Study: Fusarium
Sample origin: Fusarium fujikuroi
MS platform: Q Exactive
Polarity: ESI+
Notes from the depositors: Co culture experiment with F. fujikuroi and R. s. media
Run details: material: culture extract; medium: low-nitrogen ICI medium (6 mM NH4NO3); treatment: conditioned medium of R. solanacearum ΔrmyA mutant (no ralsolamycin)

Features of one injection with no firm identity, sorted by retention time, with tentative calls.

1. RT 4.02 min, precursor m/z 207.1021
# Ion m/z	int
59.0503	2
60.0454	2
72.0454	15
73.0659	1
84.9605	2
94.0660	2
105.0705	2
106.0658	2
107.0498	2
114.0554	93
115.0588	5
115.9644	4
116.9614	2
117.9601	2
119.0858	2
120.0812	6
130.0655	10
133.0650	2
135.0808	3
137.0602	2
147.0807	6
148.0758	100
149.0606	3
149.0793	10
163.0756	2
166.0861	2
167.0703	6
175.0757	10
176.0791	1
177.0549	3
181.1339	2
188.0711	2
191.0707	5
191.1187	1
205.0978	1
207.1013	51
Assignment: Best ion formula, uncertain: C12H15O3+. This spectrum alone may not be enough to confirm it. Much of the strong signal is not assigned to this ion.

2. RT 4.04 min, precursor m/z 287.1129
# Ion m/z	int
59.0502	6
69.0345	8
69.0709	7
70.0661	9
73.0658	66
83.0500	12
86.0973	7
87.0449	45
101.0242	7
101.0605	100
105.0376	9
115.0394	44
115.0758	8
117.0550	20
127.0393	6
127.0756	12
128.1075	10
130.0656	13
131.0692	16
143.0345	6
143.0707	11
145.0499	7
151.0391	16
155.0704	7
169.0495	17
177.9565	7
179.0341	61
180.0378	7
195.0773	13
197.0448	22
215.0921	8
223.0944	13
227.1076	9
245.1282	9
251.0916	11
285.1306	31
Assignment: Best ion formula, uncertain: C13H19O7+. This scan alone may not settle the call. (p = 0.84).
Assigned peaks: m/z 251.0916 C13H15O5+ (loss of 2 H2O); m/z 215.0921 C10H15O5+ (loss of C3H4O2); m/z 197.0448 C9H9O5+ (loss of C4H10O2); m/z 169.0495 C8H9O4+; m/z 155.0704 C8H11O3+; m/z 151.0391 C8H7O3+; m/z 145.0499 C6H9O4+; m/z 143.0707 C7H11O3+; m/z 143.0345 C6H7O4+; m/z 127.0756 C7H11O2+; m/z 127.0393 C6H7O3+; m/z 117.0550 C5H9O3+; m/z 115.0758 C6H11O2+; m/z 115.0394 C5H7O3+; m/z 101.0605 C5H9O2+; m/z 101.0242 C4H5O3+; m/z 87.0449 C4H7O2+; m/z 83.0500 C5H7O+; m/z 73.0658 C4H9O+; m/z 69.0709 C5H9+; m/z 69.0345 C4H5O+; m/z 59.0502 C3H7O+

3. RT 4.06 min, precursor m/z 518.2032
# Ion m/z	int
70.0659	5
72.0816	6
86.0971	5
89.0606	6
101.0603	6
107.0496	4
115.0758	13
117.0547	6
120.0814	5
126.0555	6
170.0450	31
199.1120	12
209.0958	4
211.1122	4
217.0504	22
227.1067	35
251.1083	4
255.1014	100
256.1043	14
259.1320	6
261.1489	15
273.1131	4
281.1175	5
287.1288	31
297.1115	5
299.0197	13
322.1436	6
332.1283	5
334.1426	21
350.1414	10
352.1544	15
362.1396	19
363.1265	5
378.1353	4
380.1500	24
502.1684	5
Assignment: Formula candidates: C26H32NO10+, score 0.20. By mass alone: 126.0555 C6H8NO2+, 117.0547 C5H9O3+, 115.0758 C6H11O2+, 101.0603 C5H9O2+, 89.0606 C4H9O2+, 86.0971 C5H12N+, 72.0816 C4H10N+.

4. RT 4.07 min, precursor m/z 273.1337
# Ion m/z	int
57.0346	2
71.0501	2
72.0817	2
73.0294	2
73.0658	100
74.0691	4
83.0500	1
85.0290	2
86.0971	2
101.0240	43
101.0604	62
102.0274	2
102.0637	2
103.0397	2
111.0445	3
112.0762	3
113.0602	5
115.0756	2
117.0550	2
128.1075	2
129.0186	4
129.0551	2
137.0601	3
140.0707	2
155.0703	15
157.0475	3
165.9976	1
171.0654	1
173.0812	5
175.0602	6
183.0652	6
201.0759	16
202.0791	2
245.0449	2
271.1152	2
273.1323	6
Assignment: By mass alone: 101.0604 C5H9O2+, 101.0240 C4H5O3+.

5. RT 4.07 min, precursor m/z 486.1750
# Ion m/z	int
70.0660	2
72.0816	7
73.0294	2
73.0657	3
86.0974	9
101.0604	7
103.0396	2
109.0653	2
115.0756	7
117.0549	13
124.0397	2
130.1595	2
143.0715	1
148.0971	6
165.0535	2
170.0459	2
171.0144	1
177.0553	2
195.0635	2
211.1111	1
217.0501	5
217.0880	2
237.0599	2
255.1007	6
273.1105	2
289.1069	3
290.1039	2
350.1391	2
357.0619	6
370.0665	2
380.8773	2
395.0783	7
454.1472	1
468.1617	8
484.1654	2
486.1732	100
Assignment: By mass alone: 148.0971 C6H14NO3+, 130.1595 C8H20N+, 124.0397 C6H6NO2+, 117.0549 C5H9O3+, 115.0756 C6H11O2+, 109.0653 C7H9O+, 103.0396 C4H7O3+, 101.0604 C5H9O2+, 86.0974 C5H12N+, 73.0657 C4H9O+, 73.0294 C3H5O2+, 72.0816 C4H10N+, 70.0660 C4H8N+. Often a marker: 86.0974 (leucine or isoleucine immonium), 70.0660 (proline immonium); isomers are possible.

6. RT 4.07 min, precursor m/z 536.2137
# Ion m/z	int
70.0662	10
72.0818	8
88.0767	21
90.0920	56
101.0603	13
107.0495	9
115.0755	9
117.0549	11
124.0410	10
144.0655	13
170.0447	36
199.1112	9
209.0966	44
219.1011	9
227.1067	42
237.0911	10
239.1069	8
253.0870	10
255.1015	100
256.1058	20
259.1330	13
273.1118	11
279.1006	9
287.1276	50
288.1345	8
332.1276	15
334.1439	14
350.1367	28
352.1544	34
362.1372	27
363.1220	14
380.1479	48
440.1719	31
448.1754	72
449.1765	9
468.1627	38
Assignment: By mass alone: 144.0655 C6H10NO3+, 117.0549 C5H9O3+, 115.0755 C6H11O2+, 107.0495 C7H7O+, 101.0603 C5H9O2+, 90.0920 C4H12NO+, 88.0767 C4H10NO+.

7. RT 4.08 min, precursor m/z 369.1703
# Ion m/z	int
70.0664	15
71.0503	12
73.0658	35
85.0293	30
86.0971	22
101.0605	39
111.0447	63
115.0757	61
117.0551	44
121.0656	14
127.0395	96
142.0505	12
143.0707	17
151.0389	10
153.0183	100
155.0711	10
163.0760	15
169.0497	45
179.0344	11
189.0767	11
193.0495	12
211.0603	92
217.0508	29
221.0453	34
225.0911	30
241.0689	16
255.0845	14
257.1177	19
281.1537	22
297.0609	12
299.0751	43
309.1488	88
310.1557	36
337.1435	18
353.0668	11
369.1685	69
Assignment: By mass alone: 155.0711 C8H11O3+, 143.0707 C7H11O3+, 142.0505 C6H8NO3+, 127.0395 C6H7O3+, 121.0656 C8H9O+, 117.0551 C5H9O3+, 115.0757 C6H11O2+, 111.0447 C6H7O2+, 101.0605 C5H9O2+, 86.0971 C5H12N+, 85.0293 C4H5O2+, 73.0658 C4H9O+. Often a marker: 86.0971 (leucine or isoleucine immonium); isomers are possible.

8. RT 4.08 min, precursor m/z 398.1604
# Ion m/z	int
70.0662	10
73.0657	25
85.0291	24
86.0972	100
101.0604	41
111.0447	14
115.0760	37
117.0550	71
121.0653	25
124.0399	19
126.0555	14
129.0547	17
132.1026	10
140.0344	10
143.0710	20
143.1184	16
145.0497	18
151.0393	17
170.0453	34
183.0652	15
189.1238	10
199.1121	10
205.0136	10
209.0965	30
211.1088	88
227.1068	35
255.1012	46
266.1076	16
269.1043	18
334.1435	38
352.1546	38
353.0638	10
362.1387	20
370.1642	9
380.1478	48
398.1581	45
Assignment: Best ion formula, uncertain: C22H24NO6+. Another ion of the same compound would help confirm this. (p = 0.65).
Assigned peaks: m/z 398.1581 C22H24NO6+ (precursor); m/z 362.1387 C22H20NO4+ (loss of 2 H2O); m/z 352.1546 C21H22NO4+ (loss of CH2O2); m/z 334.1435 C18H22O6+•; m/z 227.1068 C15H15O2+; m/z 209.0965 C15H13O+; m/z 199.1121 C14H15O+; m/z 183.0652 C9H11O4+; m/z 170.0453 C7H8NO4+; m/z 151.0393 C8H7O3+; m/z 145.0497 C6H9O4+; m/z 143.0710 C7H11O3+; m/z 140.0344 C6H6NO3+; m/z 132.1026 C6H14NO2+; m/z 129.0547 C6H9O3+; m/z 126.0555 C6H8NO2+; m/z 124.0399 C6H6NO2+; m/z 121.0653 C8H9O+; m/z 117.0550 C5H9O3+; m/z 115.0760 C6H11O2+; m/z 111.0447 C6H7O2+; m/z 101.0604 C5H9O2+; m/z 86.0972 C5H12N+; m/z 85.0291 C4H5O2+; m/z 73.0657 C4H9O+; m/z 70.0662 C4H8N+

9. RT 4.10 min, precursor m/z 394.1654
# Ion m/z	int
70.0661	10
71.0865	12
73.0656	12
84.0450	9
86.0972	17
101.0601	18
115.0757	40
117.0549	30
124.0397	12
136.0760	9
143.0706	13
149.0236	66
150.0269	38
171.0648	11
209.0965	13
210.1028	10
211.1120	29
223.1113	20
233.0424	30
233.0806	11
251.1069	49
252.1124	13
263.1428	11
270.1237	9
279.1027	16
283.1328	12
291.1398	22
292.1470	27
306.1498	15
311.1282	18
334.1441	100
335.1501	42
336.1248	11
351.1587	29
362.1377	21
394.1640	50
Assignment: By mass alone: 143.0706 C7H11O3+, 136.0760 C8H10NO+, 124.0397 C6H6NO2+, 117.0549 C5H9O3+, 115.0757 C6H11O2+, 101.0601 C5H9O2+, 86.0972 C5H12N+, 84.0450 C4H6NO+, 73.0656 C4H9O+, 71.0865 C5H11+. Often a marker: 86.0972 (leucine or isoleucine immonium); isomers are possible.

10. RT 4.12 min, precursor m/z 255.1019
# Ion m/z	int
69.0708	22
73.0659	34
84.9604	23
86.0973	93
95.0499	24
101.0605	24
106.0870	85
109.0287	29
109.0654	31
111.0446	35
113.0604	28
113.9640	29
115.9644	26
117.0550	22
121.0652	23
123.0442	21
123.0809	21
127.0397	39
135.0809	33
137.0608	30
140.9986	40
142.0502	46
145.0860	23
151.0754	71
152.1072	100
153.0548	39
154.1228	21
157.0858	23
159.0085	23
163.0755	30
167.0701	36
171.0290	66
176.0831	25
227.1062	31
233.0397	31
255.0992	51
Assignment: By mass alone: 137.0608 C8H9O2+, 135.0809 C9H11O+, 127.0397 C6H7O3+, 123.0809 C8H11O+, 121.0652 C8H9O+, 117.0550 C5H9O3+, 113.0604 C6H9O2+, 111.0446 C6H7O2+, 109.0654 C7H9O+, 109.0287 C6H5O2+, 106.0870 C4H12NO2+, 101.0605 C5H9O2+, 95.0499 C6H7O+, 86.0973 C5H12N+, 69.0708 C5H9+. Often a marker: 86.0973 (leucine or isoleucine immonium); isomers are possible.

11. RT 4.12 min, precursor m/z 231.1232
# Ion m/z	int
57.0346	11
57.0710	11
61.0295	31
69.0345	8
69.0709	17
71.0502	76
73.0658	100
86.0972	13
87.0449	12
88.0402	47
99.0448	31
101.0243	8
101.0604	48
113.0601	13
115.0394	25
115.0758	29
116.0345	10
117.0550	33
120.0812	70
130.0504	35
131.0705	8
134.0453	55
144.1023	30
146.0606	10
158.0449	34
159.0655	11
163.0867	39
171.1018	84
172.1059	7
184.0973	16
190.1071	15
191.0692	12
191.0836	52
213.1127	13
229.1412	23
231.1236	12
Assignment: Neutral losses: H2O to 213.1127, C2H4O2 to 171.1018, C6H10O5 to 69.0709. By mass alone: 131.0705 C6H11O3+, 120.0812 C8H10N+, 117.0550 C5H9O3+, 115.0758 C6H11O2+, 115.0394 C5H7O3+, 113.0601 C6H9O2+, 101.0604 C5H9O2+, 101.0243 C4H5O3+, 99.0448 C5H7O2+, 87.0449 C4H7O2+, 86.0972 C5H12N+. Often a marker: 120.0812 (phenylalanine immonium); isomers are possible.

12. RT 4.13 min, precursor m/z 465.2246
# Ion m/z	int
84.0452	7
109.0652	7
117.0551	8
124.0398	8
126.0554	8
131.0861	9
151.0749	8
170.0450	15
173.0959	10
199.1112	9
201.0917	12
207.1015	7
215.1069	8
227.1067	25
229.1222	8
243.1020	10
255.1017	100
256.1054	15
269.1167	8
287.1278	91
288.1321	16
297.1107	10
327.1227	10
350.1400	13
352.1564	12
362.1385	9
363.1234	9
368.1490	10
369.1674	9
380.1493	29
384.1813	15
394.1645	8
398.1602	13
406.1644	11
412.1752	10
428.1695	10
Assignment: Best ion formula, uncertain: C23H33N2O8+. (p = 0.61).
Assigned peaks: m/z 412.1752 C23H26NO6+ (loss of 2 H2O + NH3); m/z 406.1644 C21H26O8+•; m/z 398.1602 C22H24NO6+ (loss of CH9NO2); m/z 384.1813 C22H26NO5+ (loss of CH7NO3); m/z 380.1493 C22H22NO5+ (loss of CH11NO3); m/z 369.1674 C17H25N2O7+ (loss of C6H8O); m/z 368.1490 C21H22NO5+ (loss of C2H11NO3); m/z 362.1385 C22H20NO4+; m/z 352.1564 C21H22NO4+; m/z 350.1400 C21H20NO4+; m/z 287.1278 C17H19O4+; m/z 255.1017 C16H15O3+; m/z 243.1020 C15H15O3+; m/z 229.1222 C15H17O2+; m/z 227.1067 C15H15O2+; m/z 215.1069 C14H15O2+; m/z 207.1015 C12H15O3+; m/z 201.0917 C13H13O2+; m/z 173.0959 C12H13O+; m/z 170.0450 C7H8NO4+; m/z 131.0861 C10H11+; m/z 126.0554 C6H8NO2+; m/z 124.0398 C6H6NO2+; m/z 117.0551 C5H9O3+; m/z 109.0652 C7H9O+; m/z 84.0452 C4H6NO+

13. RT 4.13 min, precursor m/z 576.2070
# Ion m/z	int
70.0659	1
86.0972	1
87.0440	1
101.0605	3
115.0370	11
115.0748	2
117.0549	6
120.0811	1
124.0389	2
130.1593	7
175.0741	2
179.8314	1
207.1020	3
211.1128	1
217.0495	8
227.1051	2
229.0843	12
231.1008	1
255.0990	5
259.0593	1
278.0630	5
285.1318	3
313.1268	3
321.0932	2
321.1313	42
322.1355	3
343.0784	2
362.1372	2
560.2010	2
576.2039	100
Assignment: Formula candidates: C25H36N3NaO9P+, score 0.12. By mass alone: 130.1593 C8H20N+, 117.0549 C5H9O3+, 101.0605 C5H9O2+.

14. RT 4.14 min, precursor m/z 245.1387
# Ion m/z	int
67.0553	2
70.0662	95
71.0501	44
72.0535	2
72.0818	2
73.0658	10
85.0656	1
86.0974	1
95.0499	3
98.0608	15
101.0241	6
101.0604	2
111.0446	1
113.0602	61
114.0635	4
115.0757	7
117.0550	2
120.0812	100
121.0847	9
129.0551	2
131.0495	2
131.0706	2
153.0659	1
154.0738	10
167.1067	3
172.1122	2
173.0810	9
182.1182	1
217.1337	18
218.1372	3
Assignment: By mass alone: 120.0812 C8H10N+, 115.0757 C6H11O2+, 113.0602 C6H9O2+, 101.0241 C4H5O3+, 98.0608 C5H8NO+. Often a marker: 120.0812 (phenylalanine immonium); isomers are possible.

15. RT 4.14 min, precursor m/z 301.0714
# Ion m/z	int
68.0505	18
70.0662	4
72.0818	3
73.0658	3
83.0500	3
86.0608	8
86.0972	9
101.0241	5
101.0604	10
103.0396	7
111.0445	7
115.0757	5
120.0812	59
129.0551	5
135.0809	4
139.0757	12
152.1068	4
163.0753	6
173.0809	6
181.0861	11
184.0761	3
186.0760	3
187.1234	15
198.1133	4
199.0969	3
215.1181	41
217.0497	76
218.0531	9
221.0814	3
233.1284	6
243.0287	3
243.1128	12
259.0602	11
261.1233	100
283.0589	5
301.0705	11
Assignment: By mass alone: 120.0812 C8H10N+, 111.0445 C6H7O2+, 103.0396 C4H7O3+, 101.0604 C5H9O2+, 86.0972 C5H12N+, 86.0608 C4H8NO+. Often a marker: 120.0812 (phenylalanine immonium); isomers are possible.

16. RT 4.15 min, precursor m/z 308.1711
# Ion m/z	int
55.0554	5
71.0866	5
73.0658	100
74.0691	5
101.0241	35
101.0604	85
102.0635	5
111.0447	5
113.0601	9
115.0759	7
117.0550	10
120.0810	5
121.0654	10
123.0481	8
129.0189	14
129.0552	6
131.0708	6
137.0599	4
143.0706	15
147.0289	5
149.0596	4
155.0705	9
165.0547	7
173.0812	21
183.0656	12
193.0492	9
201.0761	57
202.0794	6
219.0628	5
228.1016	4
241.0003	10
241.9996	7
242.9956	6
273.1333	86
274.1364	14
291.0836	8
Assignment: By mass alone: 143.0706 C7H11O3+, 131.0708 C6H11O3+, 129.0552 C6H9O3+, 117.0550 C5H9O3+, 115.0759 C6H11O2+, 113.0601 C6H9O2+, 101.0604 C5H9O2+, 101.0241 C4H5O3+.
